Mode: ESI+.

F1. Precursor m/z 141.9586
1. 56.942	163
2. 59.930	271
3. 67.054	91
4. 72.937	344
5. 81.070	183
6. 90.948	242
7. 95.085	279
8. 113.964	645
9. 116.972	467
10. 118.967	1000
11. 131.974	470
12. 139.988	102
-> Reads as inorganic or metal-containing ion. RT 67 s. Energy setting: 25.

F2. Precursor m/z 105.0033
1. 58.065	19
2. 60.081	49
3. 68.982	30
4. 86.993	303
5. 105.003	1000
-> Losses from the precursor: H2O to 86.993. No formula scored well. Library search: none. RT 83 s. Energy setting: 25.

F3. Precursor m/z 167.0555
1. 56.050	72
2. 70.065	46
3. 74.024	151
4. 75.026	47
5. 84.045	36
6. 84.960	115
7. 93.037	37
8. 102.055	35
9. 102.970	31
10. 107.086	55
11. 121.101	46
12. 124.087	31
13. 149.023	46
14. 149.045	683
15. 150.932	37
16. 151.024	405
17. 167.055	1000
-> Reads as siloxane background ion. This scan alone may not settle the call. RT 102 s. Energy setting: 25.

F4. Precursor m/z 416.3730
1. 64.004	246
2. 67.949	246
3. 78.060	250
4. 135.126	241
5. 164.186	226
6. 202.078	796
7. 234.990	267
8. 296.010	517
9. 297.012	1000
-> Tentative composition C24H50NO4+. This scan alone may not settle the call. Much of the strong signal is not assigned to this ion. RT 103 s. Energy setting: 25.

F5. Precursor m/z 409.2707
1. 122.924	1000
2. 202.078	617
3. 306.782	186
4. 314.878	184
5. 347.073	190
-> Composition C22H42KO4+; not identified further. Another ion of the same compound would help confirm this. Much of the strong signal is not assigned to this ion. RT 91 s. Energy setting: 25.

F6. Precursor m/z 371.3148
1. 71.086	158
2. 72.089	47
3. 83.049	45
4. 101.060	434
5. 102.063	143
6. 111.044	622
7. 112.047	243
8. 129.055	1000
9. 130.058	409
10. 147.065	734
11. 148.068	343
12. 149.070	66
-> [M+H]+ of C22H42O4; best candidate, uncertain: Di(2-ethylhexyl) adipate, CCCCC(CC)COC(=O)CCCCC(=O)OCC(CC)CCCC. Likely class: Fatty Acyls. RT 101 s. Energy setting: 25.
Possible structures for C22H42O4 [M+H]+ (probability): Di(2-ethylhexyl) adipate, CCCCC(CC)COC(=O)CCCCC(=O)OCC(CC)CCCC 0.69; not listed 0.31
Annotated peaks: 71.086 C5H11+; 83.049 C5H7O+; 101.060 C5H9O2+; 111.044 C6H7O2+; 129.055 C6H9O3+; 147.065 C6H11O4+

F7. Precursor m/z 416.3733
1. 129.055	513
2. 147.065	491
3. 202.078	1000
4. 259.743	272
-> Tentative composition C24H50NO4+. RT 39 s. Energy setting: 25.

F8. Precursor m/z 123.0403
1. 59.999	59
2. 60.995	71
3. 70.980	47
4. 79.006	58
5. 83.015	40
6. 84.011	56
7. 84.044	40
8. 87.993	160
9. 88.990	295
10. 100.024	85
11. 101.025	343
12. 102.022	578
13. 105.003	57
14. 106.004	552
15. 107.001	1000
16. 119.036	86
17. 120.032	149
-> Likely magnesium adduct ion: MgC4H7N2O+. This scan alone may not settle the call. RT 85 s. Energy setting: 25.

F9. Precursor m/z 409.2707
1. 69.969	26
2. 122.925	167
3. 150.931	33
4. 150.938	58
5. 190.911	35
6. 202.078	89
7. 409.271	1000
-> Composition C22H42KO4+; not identified further. Another ion of the same compound would help confirm this. RT 91 s. Energy setting: 25.

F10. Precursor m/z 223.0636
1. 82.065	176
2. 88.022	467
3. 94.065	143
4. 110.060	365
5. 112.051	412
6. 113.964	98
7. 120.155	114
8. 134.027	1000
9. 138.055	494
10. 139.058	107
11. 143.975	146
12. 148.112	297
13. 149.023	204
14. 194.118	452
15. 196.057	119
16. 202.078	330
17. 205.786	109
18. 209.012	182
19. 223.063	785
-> Small ions: 112.051 C4H6N3O+, 110.060 C6H8NO+, 94.065 C6H8N+, 82.065 C5H8N+. No formula scored well. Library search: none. The spectrum may be mixed. RT 95 s. Energy setting: 25.

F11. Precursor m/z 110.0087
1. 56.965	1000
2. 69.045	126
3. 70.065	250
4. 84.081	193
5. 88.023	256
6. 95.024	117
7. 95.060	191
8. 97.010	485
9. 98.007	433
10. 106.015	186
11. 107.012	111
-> Likely magnesium adduct ion: MgC3H4NO2+. This scan alone may not settle the call. RT 85 s. Energy setting: 25.

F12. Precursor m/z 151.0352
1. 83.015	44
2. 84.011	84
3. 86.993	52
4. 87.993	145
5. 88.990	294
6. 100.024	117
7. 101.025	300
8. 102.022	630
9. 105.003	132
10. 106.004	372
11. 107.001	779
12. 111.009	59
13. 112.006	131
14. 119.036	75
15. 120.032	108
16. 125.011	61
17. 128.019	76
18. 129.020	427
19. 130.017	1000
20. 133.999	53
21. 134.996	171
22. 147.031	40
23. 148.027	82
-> Likely magnesium adduct ion: MgC5H7N2O2+. This scan alone may not settle the call. RT 84 s. Energy setting: 25.

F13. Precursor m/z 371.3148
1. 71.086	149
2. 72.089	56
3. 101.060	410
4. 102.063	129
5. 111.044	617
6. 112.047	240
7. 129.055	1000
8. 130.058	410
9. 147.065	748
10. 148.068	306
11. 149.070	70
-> [M+H]+ of C22H42O4; best candidate, uncertain: Di(2-ethylhexyl) adipate, CCCCC(CC)COC(=O)CCCCC(=O)OCC(CC)CCCC. Likely class: Fatty Acyls. RT 94 s. Energy setting: 25.
Possible structures for C22H42O4 [M+H]+ (probability): Di(2-ethylhexyl) adipate, CCCCC(CC)COC(=O)CCCCC(=O)OCC(CC)CCCC 0.69; not listed 0.31
Annotated peaks: 71.086 C5H11+; 101.060 C5H9O2+; 111.044 C6H7O2+; 129.055 C6H9O3+; 147.065 C6H11O4+

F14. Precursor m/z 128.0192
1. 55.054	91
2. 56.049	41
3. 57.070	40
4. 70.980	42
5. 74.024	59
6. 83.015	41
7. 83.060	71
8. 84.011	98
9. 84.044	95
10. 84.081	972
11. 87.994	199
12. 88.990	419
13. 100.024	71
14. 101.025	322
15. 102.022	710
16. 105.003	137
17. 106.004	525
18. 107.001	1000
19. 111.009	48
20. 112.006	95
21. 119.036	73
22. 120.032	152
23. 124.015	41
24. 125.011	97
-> Small ions: 74.024 C2H4NO2+. No formula scored well. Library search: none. RT 83 s. Energy setting: 25.

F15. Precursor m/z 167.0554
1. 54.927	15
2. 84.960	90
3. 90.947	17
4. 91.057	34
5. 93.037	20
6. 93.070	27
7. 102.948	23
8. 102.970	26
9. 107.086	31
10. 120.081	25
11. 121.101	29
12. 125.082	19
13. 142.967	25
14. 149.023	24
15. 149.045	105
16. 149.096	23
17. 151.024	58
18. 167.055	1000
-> Reads as siloxane background ion. RT 34 s. Energy setting: 25.

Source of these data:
Organism: Homo sapiens
Instrument: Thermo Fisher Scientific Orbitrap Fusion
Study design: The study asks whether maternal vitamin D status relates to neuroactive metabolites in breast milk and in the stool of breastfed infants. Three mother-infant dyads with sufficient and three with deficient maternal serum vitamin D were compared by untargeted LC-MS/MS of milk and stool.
Extract: methanol
Clinical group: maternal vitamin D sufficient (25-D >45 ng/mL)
Material: infant stool
Sample: sample source: Infant Stool MS Ionization; chromatography: Reversed phase; Phenomenex Luna C18 (100 mm x 1 mm, 3-micron, 100 angstrom Pore)
Data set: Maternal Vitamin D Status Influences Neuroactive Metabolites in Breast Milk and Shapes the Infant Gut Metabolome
